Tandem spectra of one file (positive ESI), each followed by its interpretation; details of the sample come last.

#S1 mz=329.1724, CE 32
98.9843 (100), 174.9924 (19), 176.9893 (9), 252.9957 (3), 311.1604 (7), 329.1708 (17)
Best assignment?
Candidate ion formulas, none certain: C13H30O7P+ 0.54. Top candidate: [M+H]+ of C13H29O7P. The spectrum may be mixed. tR 12.5 min.

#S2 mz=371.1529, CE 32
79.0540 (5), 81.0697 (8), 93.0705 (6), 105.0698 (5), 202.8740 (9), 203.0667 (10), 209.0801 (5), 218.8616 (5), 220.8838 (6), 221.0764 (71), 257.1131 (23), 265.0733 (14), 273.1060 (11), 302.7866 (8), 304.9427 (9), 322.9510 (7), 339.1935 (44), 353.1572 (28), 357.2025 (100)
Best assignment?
Low-mass fragments fit 105.0698 C8H9+, 93.0705 C7H9+, 81.0697 C6H9+, 79.0540 C6H7+. The spectrum may be mixed. tR 12.5 min.

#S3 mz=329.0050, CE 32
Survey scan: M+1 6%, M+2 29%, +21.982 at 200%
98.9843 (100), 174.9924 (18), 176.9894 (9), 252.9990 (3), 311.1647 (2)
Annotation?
Tentative composition C9H19Cl3O4P+. The selected precursor is its M+2 isotope peak. tR 12.5 min.

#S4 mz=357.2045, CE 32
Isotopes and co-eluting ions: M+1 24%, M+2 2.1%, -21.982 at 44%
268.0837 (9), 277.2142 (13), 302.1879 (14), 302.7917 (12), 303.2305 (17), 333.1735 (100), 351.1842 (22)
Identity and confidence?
The ion is C20H30NaO4+. This scan alone may not settle the call. Some main peaks are unassigned, so the spectrum may be mixed. tR 12.5 min.

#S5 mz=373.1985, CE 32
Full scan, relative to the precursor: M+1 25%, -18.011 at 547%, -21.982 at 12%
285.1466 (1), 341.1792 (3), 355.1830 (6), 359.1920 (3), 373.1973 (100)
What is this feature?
The ion is C20H30NaO5+. This scan alone may not settle the call. tR 12.5 min.

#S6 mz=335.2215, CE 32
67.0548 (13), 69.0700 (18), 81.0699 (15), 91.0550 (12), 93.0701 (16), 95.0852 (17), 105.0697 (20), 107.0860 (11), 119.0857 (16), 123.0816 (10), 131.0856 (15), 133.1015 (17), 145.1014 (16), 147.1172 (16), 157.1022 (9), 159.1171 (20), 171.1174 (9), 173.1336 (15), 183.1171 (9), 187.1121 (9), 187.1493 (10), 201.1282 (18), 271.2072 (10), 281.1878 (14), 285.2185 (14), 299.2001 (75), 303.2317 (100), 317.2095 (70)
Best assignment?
The ion is C20H31O4+. The spectrum may be mixed. tR 12.5 min.
Ranked candidates: 0.30 Prostaglandin E2, CCCCCC(O)C=CC1C(O)CC(=O)C1CC=CCCCC(=O)O as [M+H-H2O]+; 0.04 Prostaglandin H2, CCCCCC(O)C=CC1C2CC(OO2)C1CC=CCCCC(=O)O as [M+H-H2O]+; 0.03 PGE2 1,15-lactone, CCCCCC1C=CC2C(O)CC(=O)C2CC=CCCCC(=O)O1 as [M+H]+; 0.03 CC1C2=CC(=O)OC2(O)CC2C1CCC1C(C)(C)CCC(O)C21C as [M+H]+; 0.60 not listed
Peak assignments: 299.2001 = C20H27O2+ loss of 2 H2O; 201.1282 = C14H17O+; 187.1121 = C13H15O+; 183.1171 = C14H15+; 173.1336 = C13H17+; 171.1174 = C13H15+; 159.1171 = C12H15+; 157.1022 = C12H13+; 147.1172 = C11H15+; 145.1014 = C11H13+; 133.1015 = C10H13+; 131.0856 = C10H11+; 119.0857 = C9H11+; 107.0860 = C8H11+; 105.0697 = C8H9+; 95.0852 = C7H11+; 93.0701 = C7H9+; 91.0550 = C7H7+; 81.0699 = C6H9+; 69.0700 = C5H9+; 67.0548 = C5H7+

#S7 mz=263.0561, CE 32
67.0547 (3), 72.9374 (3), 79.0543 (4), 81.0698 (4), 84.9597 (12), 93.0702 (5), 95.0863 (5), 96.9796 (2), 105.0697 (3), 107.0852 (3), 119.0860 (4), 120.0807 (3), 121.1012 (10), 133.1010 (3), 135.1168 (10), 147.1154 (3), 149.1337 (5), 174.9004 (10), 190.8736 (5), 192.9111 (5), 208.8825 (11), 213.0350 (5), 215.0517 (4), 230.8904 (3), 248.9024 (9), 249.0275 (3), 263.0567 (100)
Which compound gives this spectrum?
Likely inorganic or metal-containing ion. This scan alone may not settle the call. The spectrum may be mixed. tR 12.5 min.

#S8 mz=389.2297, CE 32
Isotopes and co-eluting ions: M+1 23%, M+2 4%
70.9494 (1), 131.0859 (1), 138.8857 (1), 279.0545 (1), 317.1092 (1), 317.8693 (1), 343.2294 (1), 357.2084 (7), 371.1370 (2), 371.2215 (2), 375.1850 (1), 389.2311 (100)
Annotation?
Tentative composition C21H34NaO5+. tR 12.5 min.

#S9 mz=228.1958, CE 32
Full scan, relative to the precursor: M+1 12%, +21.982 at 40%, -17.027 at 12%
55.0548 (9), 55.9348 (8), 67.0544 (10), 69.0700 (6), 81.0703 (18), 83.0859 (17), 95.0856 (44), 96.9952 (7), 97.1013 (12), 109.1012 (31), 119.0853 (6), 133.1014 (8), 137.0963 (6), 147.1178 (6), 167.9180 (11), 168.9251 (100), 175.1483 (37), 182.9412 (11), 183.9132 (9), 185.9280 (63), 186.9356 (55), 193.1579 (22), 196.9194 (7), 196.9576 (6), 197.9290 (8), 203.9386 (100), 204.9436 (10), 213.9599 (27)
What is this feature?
Tentative composition C13H26NO2+. This spectrum alone may not be enough to confirm it. Some main peaks are unassigned, so the spectrum may be mixed. tR 12.5 min.

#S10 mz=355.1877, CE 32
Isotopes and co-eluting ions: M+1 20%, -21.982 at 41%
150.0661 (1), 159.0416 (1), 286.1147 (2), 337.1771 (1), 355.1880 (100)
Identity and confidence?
Tentative composition C20H28NaO4+. This scan alone may not settle the call. tR 12.5 min.
Peak assignments: 355.1880 = C20H28NaO4+ precursor; 337.1771 = C20H26NaO3+ loss of H2O; 159.0416 = C8H8NaO2+

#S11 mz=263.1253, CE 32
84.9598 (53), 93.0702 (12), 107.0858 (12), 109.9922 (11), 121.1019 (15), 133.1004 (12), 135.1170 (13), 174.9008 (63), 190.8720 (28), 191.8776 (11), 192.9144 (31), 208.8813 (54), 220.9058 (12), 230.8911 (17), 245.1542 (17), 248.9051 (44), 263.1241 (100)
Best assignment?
Likely inorganic or metal-containing ion. This scan alone may not settle the call. The spectrum may be mixed. tR 12.5 min.

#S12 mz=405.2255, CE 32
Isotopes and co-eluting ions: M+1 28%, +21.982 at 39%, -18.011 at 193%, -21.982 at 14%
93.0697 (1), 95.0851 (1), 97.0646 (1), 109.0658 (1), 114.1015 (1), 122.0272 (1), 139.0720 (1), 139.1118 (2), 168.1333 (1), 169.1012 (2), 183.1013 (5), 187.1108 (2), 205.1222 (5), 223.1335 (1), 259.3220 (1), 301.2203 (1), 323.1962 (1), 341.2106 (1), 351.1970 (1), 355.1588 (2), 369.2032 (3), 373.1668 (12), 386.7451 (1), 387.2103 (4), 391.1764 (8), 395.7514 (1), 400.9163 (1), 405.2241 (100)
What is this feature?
Neutral losses: CH2O2 + H2O to 341.2106. Low-mass fragments fit 169.1012 C13H13+, 139.1118 C9H15O+, 97.0646 C6H9O+, 95.0851 C7H11+, 93.0697 C7H9+. tR 12.5 min.

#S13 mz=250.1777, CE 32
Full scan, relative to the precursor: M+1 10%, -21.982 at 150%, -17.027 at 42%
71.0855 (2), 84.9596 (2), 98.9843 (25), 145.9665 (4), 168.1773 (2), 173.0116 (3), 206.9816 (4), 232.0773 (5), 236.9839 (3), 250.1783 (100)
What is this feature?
The ion is C13H25NNaO2+. This ion alone may not settle the call. tR 12.5 min.

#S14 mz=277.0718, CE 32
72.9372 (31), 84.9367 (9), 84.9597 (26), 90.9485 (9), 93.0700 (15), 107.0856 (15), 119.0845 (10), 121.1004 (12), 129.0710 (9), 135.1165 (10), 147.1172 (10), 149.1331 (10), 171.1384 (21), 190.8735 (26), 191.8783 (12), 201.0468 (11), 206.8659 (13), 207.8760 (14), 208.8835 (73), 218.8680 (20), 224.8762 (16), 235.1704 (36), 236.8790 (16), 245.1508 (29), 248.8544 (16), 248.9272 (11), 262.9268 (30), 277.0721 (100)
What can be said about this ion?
Likely inorganic or metal-containing ion. The spectrum may be mixed. tR 12.5 min.

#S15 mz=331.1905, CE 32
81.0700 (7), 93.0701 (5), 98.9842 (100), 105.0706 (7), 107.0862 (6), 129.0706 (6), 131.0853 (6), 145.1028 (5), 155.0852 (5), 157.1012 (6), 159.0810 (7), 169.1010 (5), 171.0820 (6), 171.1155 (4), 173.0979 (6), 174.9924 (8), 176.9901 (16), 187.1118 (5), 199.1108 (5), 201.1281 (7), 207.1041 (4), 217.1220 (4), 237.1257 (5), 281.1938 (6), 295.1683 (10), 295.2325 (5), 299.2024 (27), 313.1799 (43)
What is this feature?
Tentative composition C20H27O4+. The spectrum may be mixed. tR 12.5 min.

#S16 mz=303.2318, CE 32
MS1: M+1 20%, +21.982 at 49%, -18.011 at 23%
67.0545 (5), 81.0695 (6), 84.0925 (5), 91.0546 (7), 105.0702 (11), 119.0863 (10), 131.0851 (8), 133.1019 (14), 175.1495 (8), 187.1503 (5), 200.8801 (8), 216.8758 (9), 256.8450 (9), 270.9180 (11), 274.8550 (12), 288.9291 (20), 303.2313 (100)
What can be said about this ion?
The ion is C20H31O2+. tR 12.6 min.

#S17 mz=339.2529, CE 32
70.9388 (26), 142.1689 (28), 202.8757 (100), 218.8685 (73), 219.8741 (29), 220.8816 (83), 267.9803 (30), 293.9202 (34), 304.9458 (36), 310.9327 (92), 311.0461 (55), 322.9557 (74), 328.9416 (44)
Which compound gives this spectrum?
The ion is C20H35O4+. This scan alone may not settle the call. Some main peaks are unassigned, so the spectrum may be mixed. The spectrum may be mixed. tR 12.6 min.

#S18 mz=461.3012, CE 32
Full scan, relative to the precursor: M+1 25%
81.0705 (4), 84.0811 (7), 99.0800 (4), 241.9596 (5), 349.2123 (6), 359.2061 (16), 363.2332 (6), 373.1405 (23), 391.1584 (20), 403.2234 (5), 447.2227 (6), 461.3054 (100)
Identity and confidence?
Low-mass fragments fit 84.0811 C5H10N+, 81.0705 C6H9+. tR 12.6 min.

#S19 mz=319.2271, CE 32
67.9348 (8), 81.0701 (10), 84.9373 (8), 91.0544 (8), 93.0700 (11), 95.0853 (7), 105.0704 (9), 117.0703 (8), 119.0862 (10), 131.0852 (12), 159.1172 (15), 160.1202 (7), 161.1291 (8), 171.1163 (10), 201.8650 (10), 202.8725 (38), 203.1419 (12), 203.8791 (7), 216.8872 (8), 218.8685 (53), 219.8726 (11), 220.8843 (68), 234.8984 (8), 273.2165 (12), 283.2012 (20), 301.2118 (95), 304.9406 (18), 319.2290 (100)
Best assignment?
Low-mass fragments fit 159.1172 C12H15+, 131.0852 C10H11+, 119.0862 C9H11+, 117.0703 C9H9+, 105.0704 C8H9+, 95.0853 C7H11+, 93.0700 C7H9+, 91.0544 C7H7+, 81.0701 C6H9+. The spectrum may be mixed. tR 12.6 min.

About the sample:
Source: Homo sapiens
Instrument: Thermo Q Exactive HF-X Orbitrap
Birth outcome: Not-live birth
Material: seminal plasma
Clinical group: low semen quality
Sample metadata: seminal quality: LSQ; chromatography: Reversed phase; Acquity UPLC HSS T3 C18 (100 x 2.1mm, 1.8um)
Dataset: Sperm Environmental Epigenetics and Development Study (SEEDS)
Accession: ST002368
